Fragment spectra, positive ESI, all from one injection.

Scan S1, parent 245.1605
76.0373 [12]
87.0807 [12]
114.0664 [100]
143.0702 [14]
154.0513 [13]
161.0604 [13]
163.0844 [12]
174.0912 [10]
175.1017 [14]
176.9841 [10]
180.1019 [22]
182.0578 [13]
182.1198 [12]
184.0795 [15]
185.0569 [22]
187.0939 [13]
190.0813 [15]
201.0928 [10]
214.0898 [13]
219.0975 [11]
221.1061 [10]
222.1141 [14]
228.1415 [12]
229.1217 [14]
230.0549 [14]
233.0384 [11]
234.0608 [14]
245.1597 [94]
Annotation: The ion is C10H21N4O3+. This scan alone may not settle the call. RT 97 s.

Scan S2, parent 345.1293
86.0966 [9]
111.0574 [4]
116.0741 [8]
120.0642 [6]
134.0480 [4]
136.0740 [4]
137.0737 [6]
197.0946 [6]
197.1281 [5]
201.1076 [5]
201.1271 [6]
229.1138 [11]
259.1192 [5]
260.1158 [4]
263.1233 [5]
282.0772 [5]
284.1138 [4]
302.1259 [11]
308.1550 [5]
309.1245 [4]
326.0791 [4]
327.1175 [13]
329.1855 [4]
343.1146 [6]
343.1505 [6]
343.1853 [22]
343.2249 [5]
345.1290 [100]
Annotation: Neutral losses: H2O to 327.1175. Ion formula probably C14H21N2O8+. This spectrum alone may not be enough to confirm it. RT 89 s.

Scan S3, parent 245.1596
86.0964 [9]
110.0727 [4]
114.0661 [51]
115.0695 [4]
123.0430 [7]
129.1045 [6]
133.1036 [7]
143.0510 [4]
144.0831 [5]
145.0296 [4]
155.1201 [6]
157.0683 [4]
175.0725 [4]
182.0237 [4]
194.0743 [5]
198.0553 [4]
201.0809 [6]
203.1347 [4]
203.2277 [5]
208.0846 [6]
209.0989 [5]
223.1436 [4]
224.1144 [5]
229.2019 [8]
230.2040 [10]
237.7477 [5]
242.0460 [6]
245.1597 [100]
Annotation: Ion formula probably C10H21N4O3+. This scan alone may not settle the call. RT 95 s.

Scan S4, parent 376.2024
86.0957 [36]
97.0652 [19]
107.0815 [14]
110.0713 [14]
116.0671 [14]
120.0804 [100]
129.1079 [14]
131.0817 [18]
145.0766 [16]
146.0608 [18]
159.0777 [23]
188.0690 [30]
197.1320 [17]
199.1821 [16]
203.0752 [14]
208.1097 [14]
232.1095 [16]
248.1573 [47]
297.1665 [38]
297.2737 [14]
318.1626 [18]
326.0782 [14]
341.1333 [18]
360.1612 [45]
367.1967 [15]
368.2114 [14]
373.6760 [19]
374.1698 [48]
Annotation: By mass alone: 131.0817 C5H11N2O2+, 120.0804 C8H10N+, 110.0713 C5H8N3+, 107.0815 C3H11N2O2+, 86.0957 C5H12N+. No confident formula. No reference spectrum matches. RT 97 s.

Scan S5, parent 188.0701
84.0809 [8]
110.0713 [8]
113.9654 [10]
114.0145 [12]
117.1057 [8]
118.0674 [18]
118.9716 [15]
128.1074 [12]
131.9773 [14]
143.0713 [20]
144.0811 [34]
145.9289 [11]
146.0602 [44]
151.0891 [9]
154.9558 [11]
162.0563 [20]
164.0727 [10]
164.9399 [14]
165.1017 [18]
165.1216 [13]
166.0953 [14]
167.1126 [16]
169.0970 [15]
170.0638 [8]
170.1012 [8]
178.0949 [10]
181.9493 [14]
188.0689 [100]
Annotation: Neutral losses: C2H2O to 146.0602, CO2 to 144.0811. The ion is C11H10NO2+. RT 93 s.

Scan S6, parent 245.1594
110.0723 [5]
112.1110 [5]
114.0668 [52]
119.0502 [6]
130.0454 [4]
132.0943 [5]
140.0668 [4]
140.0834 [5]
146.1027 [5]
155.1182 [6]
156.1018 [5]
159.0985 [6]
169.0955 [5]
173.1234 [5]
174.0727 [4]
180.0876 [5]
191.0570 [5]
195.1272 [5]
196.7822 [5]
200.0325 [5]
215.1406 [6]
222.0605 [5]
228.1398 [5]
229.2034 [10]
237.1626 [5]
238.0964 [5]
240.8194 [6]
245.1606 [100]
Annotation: By mass alone: 156.1018 C8H14NO2+. No confident formula. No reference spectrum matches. RT 96 s.

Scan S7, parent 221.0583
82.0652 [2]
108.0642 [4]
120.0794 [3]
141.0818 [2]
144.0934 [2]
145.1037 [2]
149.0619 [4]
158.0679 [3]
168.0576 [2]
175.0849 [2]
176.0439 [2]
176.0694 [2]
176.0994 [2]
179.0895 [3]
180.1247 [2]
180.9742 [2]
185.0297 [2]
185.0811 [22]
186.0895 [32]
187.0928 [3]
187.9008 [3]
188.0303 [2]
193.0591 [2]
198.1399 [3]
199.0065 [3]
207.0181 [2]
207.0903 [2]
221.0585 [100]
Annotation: Neutral losses: HCl to 185.0811. C10H10ClN4+; most likely C10H9ClN4 as [M+H]+. No structure assigned. Estimated probability 0.81. RT 92 s.

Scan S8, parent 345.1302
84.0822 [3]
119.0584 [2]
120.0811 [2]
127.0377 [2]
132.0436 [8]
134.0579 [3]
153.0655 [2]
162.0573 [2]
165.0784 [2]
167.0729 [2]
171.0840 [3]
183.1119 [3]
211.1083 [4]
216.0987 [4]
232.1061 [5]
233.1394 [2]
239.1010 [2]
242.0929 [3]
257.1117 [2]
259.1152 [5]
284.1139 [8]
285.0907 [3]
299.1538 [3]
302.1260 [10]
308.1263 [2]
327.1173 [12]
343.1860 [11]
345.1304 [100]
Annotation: By mass alone: 153.0655 C7H9N2O2+. No confident formula. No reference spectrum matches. RT 92 s.

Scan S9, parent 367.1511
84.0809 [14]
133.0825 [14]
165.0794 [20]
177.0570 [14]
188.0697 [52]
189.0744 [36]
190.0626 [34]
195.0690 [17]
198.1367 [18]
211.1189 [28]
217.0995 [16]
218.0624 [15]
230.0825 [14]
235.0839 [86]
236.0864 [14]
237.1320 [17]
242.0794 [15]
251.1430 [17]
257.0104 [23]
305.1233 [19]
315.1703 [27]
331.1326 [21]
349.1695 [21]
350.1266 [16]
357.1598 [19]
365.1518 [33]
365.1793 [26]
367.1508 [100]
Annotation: Ion formula probably C17H23N2O7+. This scan alone may not settle the call. RT 91 s.

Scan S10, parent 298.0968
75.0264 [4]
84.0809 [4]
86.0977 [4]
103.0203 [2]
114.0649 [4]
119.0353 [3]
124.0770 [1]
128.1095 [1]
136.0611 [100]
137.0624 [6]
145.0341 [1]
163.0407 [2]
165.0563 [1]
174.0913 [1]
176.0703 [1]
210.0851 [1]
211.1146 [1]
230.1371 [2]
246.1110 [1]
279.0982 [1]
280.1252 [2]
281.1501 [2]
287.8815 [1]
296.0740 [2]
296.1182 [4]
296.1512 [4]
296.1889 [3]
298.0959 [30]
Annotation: [M+H]+ of C11H15N5O3S; a weak lead is 5'-methylthioadenosine, CSCC1OC(n2cnc3c(N)ncnc32)C(O)C1O or something close to it. Estimated probability 0.67. RT 93 s.
Candidates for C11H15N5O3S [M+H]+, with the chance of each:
  5'-methylthioadenosine, CSCC1OC(n2cnc3c(N)ncnc32)C(O)C1O 0.14
  other 0.86

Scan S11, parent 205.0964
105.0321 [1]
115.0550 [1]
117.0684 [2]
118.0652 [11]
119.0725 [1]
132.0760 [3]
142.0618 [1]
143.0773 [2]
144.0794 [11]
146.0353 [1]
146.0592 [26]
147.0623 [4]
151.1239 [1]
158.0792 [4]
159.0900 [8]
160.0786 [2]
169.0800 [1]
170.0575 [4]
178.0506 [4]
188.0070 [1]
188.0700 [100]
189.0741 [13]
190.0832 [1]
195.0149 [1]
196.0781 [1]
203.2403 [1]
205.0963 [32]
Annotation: Neutral losses: NH3 to 188.0700. C11H13N2O2+; most likely C11H12N2O2 as [M+H]+. No structure assigned. This scan alone may not settle the call. Estimated probability 0.90. RT 90 s.
Candidates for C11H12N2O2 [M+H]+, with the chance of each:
  Tryptophan, NC(Cc1c[nH]c2ccccc12)C(=O)O 0.37
  2-(1H-indol-3-ylmethylamino)acetic acid, O=C(O)CNCc1c[nH]c2ccccc12 0.18
  other 0.45

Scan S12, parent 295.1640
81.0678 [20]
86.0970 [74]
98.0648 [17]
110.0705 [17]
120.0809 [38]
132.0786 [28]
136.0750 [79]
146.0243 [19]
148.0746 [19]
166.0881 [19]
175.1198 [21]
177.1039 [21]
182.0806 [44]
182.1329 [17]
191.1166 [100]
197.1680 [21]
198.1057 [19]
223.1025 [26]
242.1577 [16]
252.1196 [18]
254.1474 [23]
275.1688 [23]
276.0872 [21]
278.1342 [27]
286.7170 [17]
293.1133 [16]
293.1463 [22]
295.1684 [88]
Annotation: By mass alone: 136.0750 C8H10NO+, 120.0809 C8H10N+, 110.0705 C5H8N3+. No confident formula. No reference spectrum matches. RT 97 s.

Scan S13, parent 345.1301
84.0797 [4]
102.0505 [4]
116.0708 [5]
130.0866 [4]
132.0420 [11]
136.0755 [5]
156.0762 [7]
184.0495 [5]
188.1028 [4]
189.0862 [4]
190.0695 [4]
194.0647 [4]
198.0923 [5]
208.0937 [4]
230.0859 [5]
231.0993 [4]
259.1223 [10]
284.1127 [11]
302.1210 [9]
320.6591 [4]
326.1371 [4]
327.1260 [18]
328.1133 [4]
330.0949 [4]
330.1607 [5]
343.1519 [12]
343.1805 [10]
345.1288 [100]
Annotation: By mass alone: 156.0762 C6H10N3O2+, 136.0755 C8H10NO+, 116.0708 C5H10NO2+. No confident formula. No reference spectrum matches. RT 90 s.

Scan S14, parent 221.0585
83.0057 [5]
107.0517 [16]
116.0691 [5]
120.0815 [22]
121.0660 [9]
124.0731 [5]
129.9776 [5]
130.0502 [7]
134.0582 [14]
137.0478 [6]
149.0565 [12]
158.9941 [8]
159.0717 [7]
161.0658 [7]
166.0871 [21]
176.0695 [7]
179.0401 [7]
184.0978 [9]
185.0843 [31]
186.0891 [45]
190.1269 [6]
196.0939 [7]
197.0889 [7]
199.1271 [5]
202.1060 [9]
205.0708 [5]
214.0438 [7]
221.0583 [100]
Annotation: Ion formula probably C10H10ClN4+. This scan alone may not settle the call. RT 90 s.

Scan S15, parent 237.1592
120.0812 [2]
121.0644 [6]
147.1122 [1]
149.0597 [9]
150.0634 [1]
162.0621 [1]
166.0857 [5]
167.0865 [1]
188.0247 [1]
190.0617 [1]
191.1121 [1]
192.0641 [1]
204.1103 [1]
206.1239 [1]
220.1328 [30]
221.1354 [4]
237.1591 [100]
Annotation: Neutral losses: NH3 to 220.1328. C13H21N2O2+; most likely C13H20N2O2 as [M+H]+. No structure assigned. Estimated probability 0.86. RT 91 s.
Candidates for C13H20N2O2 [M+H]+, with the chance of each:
  N-(4-aminobutyl)-3-(2-hydroxyphenyl)propanamide, NCCCCNC(=O)CCc1ccccc1O 0.31
  N-(4-aminobutyl)-3-(4-hydroxyphenyl)propanimidic acid, NCCCCNC(=O)CCc1ccc(O)cc1 0.09
  other 0.60

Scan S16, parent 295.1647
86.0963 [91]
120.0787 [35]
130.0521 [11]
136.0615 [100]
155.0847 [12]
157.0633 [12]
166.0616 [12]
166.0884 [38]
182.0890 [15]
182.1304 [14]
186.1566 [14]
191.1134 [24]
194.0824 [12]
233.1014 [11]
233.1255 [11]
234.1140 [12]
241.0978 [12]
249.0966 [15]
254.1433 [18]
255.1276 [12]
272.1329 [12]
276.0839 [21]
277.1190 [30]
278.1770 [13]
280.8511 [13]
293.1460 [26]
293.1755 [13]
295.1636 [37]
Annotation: The ion is C15H23N2O4+. This scan alone may not settle the call. RT 95 s.

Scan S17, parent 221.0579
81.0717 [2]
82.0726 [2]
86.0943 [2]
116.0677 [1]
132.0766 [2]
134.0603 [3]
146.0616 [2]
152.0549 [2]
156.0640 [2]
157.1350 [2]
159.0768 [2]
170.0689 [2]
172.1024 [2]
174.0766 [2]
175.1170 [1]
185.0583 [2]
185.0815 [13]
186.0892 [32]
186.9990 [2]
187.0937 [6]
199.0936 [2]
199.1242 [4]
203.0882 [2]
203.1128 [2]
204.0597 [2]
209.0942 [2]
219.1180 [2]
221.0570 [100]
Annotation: Neutral losses: HCl to 185.0815. C10H10ClN4+; most likely C10H9ClN4 as [M+H]+. No structure assigned. This scan alone may not settle the call. Estimated probability 0.91. RT 93 s.

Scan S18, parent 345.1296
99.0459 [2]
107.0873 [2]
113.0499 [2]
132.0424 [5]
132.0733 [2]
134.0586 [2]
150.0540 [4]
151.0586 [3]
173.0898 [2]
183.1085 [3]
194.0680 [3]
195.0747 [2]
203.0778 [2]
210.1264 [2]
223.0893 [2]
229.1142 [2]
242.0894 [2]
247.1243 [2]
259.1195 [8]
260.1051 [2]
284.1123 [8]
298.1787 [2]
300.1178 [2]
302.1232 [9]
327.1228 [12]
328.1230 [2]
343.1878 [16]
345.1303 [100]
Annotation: Neutral losses: HNCO to 302.1232. No confident formula. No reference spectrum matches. RT 94 s.

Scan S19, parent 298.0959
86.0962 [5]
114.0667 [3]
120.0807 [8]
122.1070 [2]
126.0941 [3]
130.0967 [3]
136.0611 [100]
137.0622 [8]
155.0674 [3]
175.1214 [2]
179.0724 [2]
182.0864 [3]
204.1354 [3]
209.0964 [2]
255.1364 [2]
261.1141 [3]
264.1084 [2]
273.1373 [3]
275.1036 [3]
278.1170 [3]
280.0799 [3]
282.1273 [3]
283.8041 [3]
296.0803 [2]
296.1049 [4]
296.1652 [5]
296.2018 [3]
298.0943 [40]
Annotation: Likely 5'-methylthioadenosine, CSCC1OC(n2cnc3c(N)ncnc32)C(O)C1O or a close isomer (C11H15N5O3S, [M+H]+). Estimated probability 0.70. RT 95 s.
Candidates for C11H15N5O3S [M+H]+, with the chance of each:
  5'-methylthioadenosine, CSCC1OC(n2cnc3c(N)ncnc32)C(O)C1O 0.36
  other 0.64

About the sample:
Source: Mus musculus
Mass spectrometer: Bruker impact HD (Q-TOF)
Time: embryonic day 17.5
Material: feces
Data set: Maternal and fetal metabolites during MIA (mouse) Streptomycin/control E17.5
